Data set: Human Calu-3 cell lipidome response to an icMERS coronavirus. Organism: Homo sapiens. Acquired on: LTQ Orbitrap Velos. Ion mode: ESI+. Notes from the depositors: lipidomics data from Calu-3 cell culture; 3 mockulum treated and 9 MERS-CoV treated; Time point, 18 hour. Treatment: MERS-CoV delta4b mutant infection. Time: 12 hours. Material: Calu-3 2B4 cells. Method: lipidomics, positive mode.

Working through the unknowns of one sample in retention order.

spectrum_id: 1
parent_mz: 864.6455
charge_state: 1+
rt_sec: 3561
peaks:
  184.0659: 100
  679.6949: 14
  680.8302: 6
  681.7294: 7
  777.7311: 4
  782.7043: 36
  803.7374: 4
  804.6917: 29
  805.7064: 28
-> Ion formula probably C50H91NO8P+.

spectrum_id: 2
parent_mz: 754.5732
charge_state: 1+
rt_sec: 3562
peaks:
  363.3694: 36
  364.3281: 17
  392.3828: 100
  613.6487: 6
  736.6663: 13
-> The ion is C43H81NO7P+. A better scan would help confirm this. Much of the strong signal is not assigned to this ion.

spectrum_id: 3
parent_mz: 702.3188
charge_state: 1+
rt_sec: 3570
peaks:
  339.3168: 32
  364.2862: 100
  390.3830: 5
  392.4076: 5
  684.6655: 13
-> Tentative formulas, best first: C31H54NNaO13P+, score 0.34.

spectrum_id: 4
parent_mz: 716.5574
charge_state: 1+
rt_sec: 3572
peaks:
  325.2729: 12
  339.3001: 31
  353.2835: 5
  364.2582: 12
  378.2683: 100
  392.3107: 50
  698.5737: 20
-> The ion is C40H79NO7P+. A better scan would help confirm this.

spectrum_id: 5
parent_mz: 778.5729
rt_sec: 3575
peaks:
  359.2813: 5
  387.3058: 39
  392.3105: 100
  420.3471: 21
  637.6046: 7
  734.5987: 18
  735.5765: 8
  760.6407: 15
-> The ion is C45H81NO7P+. A better scan would help confirm this.

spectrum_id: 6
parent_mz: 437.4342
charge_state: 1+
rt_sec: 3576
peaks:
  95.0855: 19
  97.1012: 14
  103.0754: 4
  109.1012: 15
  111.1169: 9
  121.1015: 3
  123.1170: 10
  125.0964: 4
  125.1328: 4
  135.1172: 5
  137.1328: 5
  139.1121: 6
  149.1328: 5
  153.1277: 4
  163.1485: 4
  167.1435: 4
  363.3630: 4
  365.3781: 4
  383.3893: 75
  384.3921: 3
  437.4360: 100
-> Ion formula probably C29H57O2+. This ion alone may not settle the call.
Peak formulas, by exact mass: m/z 95.0855 C7H11+ | m/z 97.1012 C7H13+ | m/z 103.0754 C5H11O2+ | m/z 109.1012 C8H13+ | m/z 111.1169 C8H15+ | m/z 121.1015 C9H13+ | m/z 123.1170 C9H15+ | m/z 125.0964 C8H13O+ | m/z 125.1328 C9H17+ | m/z 135.1172 C10H15+ | m/z 137.1328 C10H17+ | m/z 139.1121 C9H15O+ | m/z 149.1328 C11H17+ | m/z 153.1277 C10H17O+ | m/z 163.1485 C12H19+ | m/z 167.1435 C11H19O+ | m/z 363.3630 C25H47O+ (C4H10O lost) | m/z 365.3781 C25H49O+ (C4H8O lost) | m/z 383.3893 C25H51O2+ (C4H6 lost) | m/z 437.4360 precursor

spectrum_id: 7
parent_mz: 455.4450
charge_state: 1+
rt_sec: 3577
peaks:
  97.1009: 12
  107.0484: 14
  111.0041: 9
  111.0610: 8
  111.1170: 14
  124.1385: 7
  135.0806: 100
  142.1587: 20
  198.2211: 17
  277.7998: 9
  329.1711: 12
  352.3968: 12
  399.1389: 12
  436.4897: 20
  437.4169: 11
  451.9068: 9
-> Ion formula probably C29H59O3+. A better scan would help confirm this.

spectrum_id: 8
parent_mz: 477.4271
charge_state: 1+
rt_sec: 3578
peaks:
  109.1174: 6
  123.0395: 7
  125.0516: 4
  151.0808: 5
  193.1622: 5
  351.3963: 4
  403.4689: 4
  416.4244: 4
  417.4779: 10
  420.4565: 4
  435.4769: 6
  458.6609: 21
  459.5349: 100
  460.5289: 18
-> Ion formula probably C29H58NaO3+. This ion alone may not settle the call.

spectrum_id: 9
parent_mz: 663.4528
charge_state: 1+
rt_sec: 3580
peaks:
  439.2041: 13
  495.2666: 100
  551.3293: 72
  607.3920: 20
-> [M+H]+ of C42H63O4P; probably Tris(2,4-di-tert-butylphenyl)phosphate, CC(C)(C)c1ccc(OP(=O)(Oc2ccc(C(C)(C)C)cc2C(C)(C)C)Oc2ccc(C(C)(C)C)cc2C(C)(C)C)c(C(C)(C)C)c1 or a near isomer.
Peak formulas, by exact mass: m/z 439.2041 C26H32O4P+ | m/z 495.2666 C30H40O4P+ (C12H24 lost) | m/z 551.3293 C34H48O4P+ (C8H16 lost) | m/z 607.3920 C38H56O4P+ (C4H8 lost)
Candidates for C42H63O4P [M+H]+, with the chance of each: Tris(2,4-di-tert-butylphenyl)phosphate, CC(C)(C)c1ccc(OP(=O)(Oc2ccc(C(C)(C)C)cc2C(C)(C)C)Oc2ccc(C(C)(C)C)cc2C(C)(C)C)c(C(C)(C)C)c1: 0.40 | tris(3,5-ditert-butylphenyl) phosphate, CC(C)(C)c1cc(OP(=O)(Oc2cc(C(C)(C)C)cc(C(C)(C)C)c2)Oc2cc(C(C)(C)C)cc(C(C)(C)C)c2)cc(C(C)(C)C)c1: 0.04 | not listed: 0.56

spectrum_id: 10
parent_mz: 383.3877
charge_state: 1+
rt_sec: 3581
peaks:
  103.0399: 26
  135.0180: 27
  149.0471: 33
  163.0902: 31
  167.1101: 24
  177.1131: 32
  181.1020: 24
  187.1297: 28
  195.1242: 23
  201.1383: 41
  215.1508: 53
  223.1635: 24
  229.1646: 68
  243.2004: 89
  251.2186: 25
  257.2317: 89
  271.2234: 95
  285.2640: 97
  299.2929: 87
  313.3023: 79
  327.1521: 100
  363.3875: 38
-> Ion formula probably C25H51O2+. A better scan would help confirm this. Much of the strong signal is not assigned to this ion.

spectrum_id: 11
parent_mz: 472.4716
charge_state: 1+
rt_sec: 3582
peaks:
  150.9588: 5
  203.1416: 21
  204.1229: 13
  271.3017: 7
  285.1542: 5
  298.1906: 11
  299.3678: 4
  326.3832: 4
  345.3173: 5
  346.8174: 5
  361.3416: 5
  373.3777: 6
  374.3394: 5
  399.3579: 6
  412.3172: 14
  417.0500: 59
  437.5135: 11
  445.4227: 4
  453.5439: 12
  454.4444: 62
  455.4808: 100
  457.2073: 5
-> Ion formula probably C29H62NO3+. A better scan would help confirm this.

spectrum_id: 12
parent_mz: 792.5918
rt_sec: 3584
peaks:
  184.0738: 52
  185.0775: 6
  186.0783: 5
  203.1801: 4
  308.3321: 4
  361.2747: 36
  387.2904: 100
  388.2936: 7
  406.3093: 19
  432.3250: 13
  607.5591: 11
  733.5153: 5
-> Ion formula probably C46H83NO7P+.
Peak formulas, by exact mass: m/z 184.0738 C5H15NO4P+ | m/z 203.1801 C15H23+ | m/z 308.3321 C21H42N+ | m/z 361.2747 C23H37O3+ | m/z 387.2904 C25H39O3+ | m/z 406.3093 C21H45NO4P+ | m/z 432.3250 C23H47NO4P+ | m/z 733.5153 C43H74O7P+ (C3H9N lost)

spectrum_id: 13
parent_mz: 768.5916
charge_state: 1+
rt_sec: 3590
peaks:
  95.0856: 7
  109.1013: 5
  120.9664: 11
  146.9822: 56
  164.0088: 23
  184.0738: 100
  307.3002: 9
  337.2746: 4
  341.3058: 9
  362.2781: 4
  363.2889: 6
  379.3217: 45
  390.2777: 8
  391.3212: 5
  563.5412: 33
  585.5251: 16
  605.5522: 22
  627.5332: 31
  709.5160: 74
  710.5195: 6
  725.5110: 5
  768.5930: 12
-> Low-mass fragments fit 109.1013 C8H13+, 95.0856 C7H11+.

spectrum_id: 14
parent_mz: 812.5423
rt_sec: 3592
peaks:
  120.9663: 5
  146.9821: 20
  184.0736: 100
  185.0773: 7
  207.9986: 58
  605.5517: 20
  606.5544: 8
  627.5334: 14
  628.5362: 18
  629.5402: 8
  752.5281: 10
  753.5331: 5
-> Probably PS 38:4, C44H78NO10P, as [M+H]+.
Peak formulas, by exact mass: m/z 184.0736 C5H15NO4P+ | m/z 605.5517 C39H73O4+ | m/z 627.5334 C41H71O4+ (C3H8NO6P lost)

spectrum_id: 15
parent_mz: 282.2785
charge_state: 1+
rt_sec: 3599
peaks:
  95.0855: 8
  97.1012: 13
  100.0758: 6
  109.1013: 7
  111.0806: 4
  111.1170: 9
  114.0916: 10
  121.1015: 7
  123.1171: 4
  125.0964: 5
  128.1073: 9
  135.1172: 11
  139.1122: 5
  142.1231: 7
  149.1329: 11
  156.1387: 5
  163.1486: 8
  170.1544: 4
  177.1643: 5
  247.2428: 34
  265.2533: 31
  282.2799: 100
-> Tentatively the lipid FA 18:1 amide (C18H35NO, [M+H]+).
Peak formulas, by exact mass: m/z 95.0855 C7H11+ (C11H25NO lost) | m/z 97.1012 C7H13+ (C11H23NO lost) | m/z 100.0758 C5H10NO+ (C13H26 lost) | m/z 109.1013 C8H13+ (C10H23NO lost) | m/z 111.0806 C7H11O+ (C11H25N lost) | m/z 111.1170 C8H15+ (C10H21NO lost) | m/z 114.0916 C6H12NO+ (C12H24 lost) | m/z 121.1015 C9H13+ (C9H23NO lost) | m/z 123.1171 C9H15+ (C9H21NO lost) | m/z 125.0964 C8H13O+ (C10H23N lost) | m/z 128.1073 C7H14NO+ (C11H22 lost) | m/z 135.1172 C10H15+ (C8H21NO lost) | m/z 139.1122 C9H15O+ (C9H21N lost) | m/z 142.1231 C8H16NO+ (C10H20 lost) | m/z 149.1329 C11H17+ (C7H19NO lost) | m/z 156.1387 C9H18NO+ (C9H18 lost) | m/z 170.1544 C10H20NO+ (C8H16 lost) | m/z 247.2428 C18H31+ (H2O + NH3 lost) | m/z 265.2533 C18H33O+ (NH3 lost) | m/z 282.2799 precursor

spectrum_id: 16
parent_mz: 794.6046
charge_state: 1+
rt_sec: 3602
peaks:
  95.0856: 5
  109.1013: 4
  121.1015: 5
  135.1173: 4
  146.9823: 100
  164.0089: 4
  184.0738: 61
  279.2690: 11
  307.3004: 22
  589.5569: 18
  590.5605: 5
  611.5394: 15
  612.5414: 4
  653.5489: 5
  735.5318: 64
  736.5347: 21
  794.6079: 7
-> Tentatively the lipid PC O-36:2 (C44H86NO7P, [M+Na]+).
Peak formulas, by exact mass: m/z 95.0856 C7H11+ | m/z 109.1013 C8H13+ | m/z 121.1015 C9H13+ | m/z 135.1173 C10H15+ | m/z 146.9823 C2H5NaO4P+ | m/z 164.0089 C2H8NNaO4P+ | m/z 279.2690 C19H35O+ | m/z 307.3004 C21H39O+ | m/z 589.5569 C39H73O3+ | m/z 735.5318 C41H77NaO7P+ (C3H9N lost) | m/z 794.6079 precursor

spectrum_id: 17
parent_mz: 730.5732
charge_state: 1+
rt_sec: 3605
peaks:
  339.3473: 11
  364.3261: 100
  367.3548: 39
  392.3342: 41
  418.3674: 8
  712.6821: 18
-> The ion is C41H81NO7P+. A better scan would help confirm this.

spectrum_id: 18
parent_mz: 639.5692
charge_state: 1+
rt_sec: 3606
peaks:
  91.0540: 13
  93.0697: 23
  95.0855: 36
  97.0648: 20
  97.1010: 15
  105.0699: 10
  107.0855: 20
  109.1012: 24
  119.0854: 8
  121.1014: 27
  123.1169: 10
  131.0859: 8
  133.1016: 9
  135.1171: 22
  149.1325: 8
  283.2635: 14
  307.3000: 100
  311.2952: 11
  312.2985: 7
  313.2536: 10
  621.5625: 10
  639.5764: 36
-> Ion formula probably C43H75O3+.
Peak formulas, by exact mass: m/z 91.0540 C7H7+ | m/z 93.0697 C7H9+ | m/z 95.0855 C7H11+ | m/z 97.0648 C6H9O+ | m/z 97.1010 C7H13+ | m/z 105.0699 C8H9+ | m/z 107.0855 C8H11+ | m/z 109.1012 C8H13+ | m/z 119.0854 C9H11+ | m/z 121.1014 C9H13+ | m/z 123.1169 C9H15+ | m/z 131.0859 C10H11+ | m/z 133.1016 C10H13+ | m/z 135.1171 C10H15+ | m/z 149.1325 C11H17+ | m/z 283.2635 C18H35O2+ | m/z 307.3000 C21H39O+ | m/z 311.2952 C20H39O2+ | m/z 313.2536 C22H33O+ | m/z 621.5625 C43H73O2+ (H2O lost) | m/z 639.5764 precursor

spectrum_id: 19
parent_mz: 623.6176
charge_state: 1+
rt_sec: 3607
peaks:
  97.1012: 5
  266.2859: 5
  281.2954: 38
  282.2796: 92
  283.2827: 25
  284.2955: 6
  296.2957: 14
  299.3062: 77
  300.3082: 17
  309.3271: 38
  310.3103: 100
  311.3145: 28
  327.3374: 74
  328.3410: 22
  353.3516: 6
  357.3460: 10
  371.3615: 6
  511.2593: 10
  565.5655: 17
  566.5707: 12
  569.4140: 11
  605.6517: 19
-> Ion formula probably C38H79N4O2+. A better scan would help confirm this.
Peak formulas, by exact mass: m/z 97.1012 C7H13+ | m/z 281.2954 C18H37N2+ | m/z 282.2796 C18H36NO+ | m/z 284.2955 C18H38NO+ | m/z 296.2957 C19H38NO+ | m/z 299.3062 C18H39N2O+ | m/z 309.3271 C20H41N2+ | m/z 310.3103 C20H40NO+ | m/z 327.3374 C20H43N2O+ | m/z 565.5655 C36H73N2O2+ (C2H6N2 lost)
Candidates for C38H78N4O2 [M+H]+, with the chance of each: CCCCCCCCCCCCCCCC(=O)NCCNCCNCCNC(=O)CCCCCCCCCCCCCCC: 0.27 | not listed: 0.73

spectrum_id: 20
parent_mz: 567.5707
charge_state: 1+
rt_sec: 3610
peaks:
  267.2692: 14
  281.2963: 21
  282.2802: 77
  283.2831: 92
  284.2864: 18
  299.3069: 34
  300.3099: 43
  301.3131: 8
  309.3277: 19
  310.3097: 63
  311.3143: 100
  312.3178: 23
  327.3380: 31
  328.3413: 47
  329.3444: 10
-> The ion is C36H73N2O2+. The selected precursor is its M+2 isotope peak.

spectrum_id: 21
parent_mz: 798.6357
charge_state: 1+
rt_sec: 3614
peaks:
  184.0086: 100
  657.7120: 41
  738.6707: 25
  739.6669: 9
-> Ion formula probably C46H89NO7P+. A better scan would help confirm this.

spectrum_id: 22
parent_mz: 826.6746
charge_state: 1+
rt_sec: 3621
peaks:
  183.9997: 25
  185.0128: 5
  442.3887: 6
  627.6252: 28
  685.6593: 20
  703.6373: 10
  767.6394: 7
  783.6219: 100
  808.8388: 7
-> Ion formula probably C48H92NO9+. A better scan would help confirm this.
Peak formulas, by exact mass: m/z 183.9997 C7H4O6+• | m/z 442.3887 C26H52NO4+ | m/z 767.6394 C46H87O8+ (C2H5NO lost) | m/z 783.6219 C45H85NO9+•
